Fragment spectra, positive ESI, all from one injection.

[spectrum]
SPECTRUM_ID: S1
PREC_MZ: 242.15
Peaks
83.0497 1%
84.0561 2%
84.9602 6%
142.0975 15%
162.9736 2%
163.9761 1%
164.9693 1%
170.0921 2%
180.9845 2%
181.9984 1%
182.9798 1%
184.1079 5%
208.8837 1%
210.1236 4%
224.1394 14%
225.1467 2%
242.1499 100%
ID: Fragments with one fitting formula: 170.0921 C7H12N3O2+, 142.0975 C6H12N3O+, 84.0561 C3H6N3+, 83.0497 C5H7O+. Retention time: 1.0 min.

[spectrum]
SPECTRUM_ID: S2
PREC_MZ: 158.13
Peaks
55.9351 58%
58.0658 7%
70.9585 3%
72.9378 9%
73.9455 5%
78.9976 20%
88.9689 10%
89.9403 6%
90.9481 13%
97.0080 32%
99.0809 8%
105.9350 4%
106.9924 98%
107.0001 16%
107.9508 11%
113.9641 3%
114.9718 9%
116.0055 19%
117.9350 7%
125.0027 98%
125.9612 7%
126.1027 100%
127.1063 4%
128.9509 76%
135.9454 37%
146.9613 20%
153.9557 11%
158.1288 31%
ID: Fragments with one fitting formula: 126.1027 C6H12N3+, 99.0809 C6H11O+, 58.0658 C3H8N+. Retention time: 1.1 min.

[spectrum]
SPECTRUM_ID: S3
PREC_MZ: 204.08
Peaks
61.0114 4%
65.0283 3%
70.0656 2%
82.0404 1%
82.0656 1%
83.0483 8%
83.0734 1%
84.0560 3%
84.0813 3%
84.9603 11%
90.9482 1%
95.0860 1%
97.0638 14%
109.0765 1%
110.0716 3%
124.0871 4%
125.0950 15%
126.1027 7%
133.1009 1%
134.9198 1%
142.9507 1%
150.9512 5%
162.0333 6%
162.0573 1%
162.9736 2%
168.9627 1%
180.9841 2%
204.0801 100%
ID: Fragments with one fitting formula: 126.1027 C6H12N3+, 124.0871 C6H10N3+, 110.0716 C5H8N3+, 84.0813 C5H10N+, 84.0560 C3H6N3+, 70.0656 C4H8N+. Often a marker: 110.0716 (histidine immonium), 84.0813 (lysine or pipecolate immonium), 70.0656 (proline immonium); isomers are possible. Retention time: 1.1 min.

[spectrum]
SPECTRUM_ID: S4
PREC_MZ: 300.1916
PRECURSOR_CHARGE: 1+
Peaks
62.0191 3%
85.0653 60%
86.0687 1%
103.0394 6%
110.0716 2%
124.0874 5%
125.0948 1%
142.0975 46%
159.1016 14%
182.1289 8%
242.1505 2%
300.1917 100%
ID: Fragments with one fitting formula: 159.1016 C8H15O3+, 142.0975 C6H12N3O+, 124.0874 C6H10N3+, 103.0394 C4H7O3+, 85.0653 C5H9O+. Retention time: 1.1 min.

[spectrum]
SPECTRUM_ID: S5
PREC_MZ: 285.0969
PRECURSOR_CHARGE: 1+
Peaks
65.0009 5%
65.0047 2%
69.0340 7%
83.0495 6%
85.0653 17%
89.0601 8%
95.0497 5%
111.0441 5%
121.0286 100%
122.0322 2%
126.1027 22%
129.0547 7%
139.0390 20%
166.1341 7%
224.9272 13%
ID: Fragments with one fitting formula: 139.0390 C7H7O3+, 129.0547 C6H9O3+, 126.1027 C6H12N3+, 111.0441 C6H7O2+, 95.0497 C6H7O+, 89.0601 C4H9O2+, 85.0653 C5H9O+, 83.0495 C5H7O+, 69.0340 C4H5O+. Retention time: 1.1 min.

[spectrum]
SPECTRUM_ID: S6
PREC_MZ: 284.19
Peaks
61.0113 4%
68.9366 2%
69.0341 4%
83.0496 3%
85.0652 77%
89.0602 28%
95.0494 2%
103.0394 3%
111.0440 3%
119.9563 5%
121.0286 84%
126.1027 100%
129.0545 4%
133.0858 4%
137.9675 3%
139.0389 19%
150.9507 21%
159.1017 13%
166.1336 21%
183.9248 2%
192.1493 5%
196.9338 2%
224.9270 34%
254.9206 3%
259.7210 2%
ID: Fragments with one fitting formula: 166.1336 C9H16N3+, 126.1027 C6H12N3+. Retention time: 1.1 min.

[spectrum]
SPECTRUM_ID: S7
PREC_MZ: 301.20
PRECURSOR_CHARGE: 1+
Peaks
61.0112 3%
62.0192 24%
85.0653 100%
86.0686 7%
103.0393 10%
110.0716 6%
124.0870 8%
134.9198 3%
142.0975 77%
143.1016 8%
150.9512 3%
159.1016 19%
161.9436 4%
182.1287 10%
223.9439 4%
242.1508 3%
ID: Fragments with one fitting formula: 159.1016 C8H15O3+, 142.0975 C6H12N3O+, 124.0870 C6H10N3+, 110.0716 C5H8N3+, 103.0393 C4H7O3+, 85.0653 C5H9O+. Retention time: 1.1 min.

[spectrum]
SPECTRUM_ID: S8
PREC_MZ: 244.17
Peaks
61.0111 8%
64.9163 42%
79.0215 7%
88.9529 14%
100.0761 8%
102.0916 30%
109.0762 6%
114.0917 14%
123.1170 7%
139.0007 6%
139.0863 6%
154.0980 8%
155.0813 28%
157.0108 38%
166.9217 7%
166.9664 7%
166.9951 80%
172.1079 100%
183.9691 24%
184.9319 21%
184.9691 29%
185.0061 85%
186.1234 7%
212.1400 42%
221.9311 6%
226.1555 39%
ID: Fragments with one fitting formula: 123.1170 C9H15+, 114.0917 C6H12NO+, 100.0761 C5H10NO+. Retention time: 1.2 min.

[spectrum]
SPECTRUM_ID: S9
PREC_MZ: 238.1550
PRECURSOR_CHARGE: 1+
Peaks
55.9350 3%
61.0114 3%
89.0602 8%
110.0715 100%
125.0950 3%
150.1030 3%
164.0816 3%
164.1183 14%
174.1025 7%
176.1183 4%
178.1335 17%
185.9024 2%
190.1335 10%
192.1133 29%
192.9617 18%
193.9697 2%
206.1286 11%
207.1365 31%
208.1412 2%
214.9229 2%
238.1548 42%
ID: Fragments with one fitting formula: 164.1183 C9H14N3+, 110.0715 C5H8N3+, 89.0602 C4H9O2+. Often a marker: 110.0715 (histidine immonium); isomers are possible. Retention time: 1.2 min.

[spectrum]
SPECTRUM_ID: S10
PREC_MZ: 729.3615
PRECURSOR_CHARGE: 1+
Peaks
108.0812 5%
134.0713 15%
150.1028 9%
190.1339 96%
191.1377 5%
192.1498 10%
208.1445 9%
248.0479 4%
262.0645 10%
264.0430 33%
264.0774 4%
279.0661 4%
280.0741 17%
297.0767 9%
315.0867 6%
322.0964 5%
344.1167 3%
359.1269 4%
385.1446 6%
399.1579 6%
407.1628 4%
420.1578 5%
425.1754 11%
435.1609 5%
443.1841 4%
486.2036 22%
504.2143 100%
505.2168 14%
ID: Fragments with one fitting formula: 150.1028 C8H12N3+, 134.0713 C7H8N3+. Retention time: 1.2 min.

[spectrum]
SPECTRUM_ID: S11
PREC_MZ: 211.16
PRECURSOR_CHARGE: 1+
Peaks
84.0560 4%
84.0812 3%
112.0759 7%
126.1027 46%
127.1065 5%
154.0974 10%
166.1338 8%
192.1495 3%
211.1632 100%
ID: No annotation. Retention time: 1.2 min.

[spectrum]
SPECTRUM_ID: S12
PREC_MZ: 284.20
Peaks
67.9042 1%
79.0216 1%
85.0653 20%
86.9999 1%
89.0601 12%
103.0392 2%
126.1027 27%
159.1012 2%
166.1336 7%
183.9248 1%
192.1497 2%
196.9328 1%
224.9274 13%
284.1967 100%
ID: Fragments with one fitting formula: 85.0653 C5H9O+. Retention time: 1.2 min.

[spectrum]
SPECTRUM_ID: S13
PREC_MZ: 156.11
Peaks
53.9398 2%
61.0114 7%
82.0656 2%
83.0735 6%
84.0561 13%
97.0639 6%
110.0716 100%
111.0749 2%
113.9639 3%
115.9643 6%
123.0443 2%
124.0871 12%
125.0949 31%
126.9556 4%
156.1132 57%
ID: Unknown. Retention time: 1.3 min.

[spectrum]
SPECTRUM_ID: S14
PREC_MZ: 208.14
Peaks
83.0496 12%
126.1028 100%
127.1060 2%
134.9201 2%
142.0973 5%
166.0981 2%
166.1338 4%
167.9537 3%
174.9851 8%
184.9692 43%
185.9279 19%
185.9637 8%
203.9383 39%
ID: Not annotated. Retention time: 1.3 min.

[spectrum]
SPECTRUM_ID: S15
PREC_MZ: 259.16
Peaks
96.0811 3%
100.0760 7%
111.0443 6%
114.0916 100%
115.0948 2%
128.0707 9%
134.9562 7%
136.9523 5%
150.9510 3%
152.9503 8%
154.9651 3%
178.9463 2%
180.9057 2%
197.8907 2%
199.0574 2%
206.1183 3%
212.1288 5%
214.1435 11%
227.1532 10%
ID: Fragments with one fitting formula: 114.0916 C6H12NO+, 100.0760 C5H10NO+. Retention time: 1.3 min.

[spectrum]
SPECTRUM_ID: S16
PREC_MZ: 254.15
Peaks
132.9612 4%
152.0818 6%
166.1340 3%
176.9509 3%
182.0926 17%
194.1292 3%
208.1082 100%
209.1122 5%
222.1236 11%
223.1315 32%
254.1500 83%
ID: Fragments with one fitting formula: 152.0818 C7H10N3O+. Retention time: 1.3 min.

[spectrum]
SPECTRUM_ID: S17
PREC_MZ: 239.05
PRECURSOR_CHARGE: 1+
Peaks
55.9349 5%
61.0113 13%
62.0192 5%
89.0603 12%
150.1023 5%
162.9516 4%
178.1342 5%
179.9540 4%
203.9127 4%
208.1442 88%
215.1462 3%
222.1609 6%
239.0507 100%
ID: Not annotated. Retention time: 1.4 min.

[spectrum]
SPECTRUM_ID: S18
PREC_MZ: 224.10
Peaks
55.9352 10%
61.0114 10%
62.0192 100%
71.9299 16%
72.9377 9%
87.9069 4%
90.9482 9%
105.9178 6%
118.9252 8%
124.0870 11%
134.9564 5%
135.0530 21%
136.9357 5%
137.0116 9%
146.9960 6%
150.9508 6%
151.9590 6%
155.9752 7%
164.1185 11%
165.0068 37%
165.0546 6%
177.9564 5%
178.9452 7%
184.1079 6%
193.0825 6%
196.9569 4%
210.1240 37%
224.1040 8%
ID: Fragments with one fitting formula: 124.0870 C6H10N3+. Retention time: 1.4 min.

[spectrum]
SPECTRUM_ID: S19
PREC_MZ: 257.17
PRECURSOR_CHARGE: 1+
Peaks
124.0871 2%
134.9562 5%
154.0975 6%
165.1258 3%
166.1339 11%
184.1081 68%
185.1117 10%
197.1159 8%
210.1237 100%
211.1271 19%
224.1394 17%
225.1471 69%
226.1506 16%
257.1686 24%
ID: Unassigned. Retention time: 1.4 min.

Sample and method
Source: Euphorbiaceae
Mass spectrometer: Q-Exactive Plus
Preparation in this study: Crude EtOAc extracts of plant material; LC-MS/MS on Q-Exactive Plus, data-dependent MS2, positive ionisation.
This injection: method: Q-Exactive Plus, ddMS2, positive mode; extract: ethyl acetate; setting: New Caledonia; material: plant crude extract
Dataset: New Caledonian Euphorbiaceae part2
